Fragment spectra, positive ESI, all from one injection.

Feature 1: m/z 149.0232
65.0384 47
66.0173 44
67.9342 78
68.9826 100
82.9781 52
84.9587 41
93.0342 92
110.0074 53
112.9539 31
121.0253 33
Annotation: Tentative composition C8H5O3+. Some main peaks are unassigned, so the spectrum may be mixed. Eluted at 9.2 min.

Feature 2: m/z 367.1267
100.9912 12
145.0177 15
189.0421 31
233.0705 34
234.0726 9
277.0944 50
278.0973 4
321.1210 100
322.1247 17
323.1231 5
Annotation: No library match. Ranked ion formulas (unconfirmed): C18H18F3N2O3+ 0.50. Mass differences fit CH2O2 to 321.1210. Eluted at 9.3 min.

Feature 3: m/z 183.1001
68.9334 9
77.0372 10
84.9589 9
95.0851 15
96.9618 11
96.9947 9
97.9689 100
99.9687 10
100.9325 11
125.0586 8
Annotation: Reads as inorganic or metal-containing ion. This scan alone may not settle the call. Estimated probability 0.73. Eluted at 9.3 min.

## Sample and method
Species: Homo sapiens
Acquired on: 6540 Q-TOF LC/MS
Sample: treatment: unstimulated control; time: 16 h; material: MAIT cells (CD161+ TCR Va7.2+), intracellular extract
Project: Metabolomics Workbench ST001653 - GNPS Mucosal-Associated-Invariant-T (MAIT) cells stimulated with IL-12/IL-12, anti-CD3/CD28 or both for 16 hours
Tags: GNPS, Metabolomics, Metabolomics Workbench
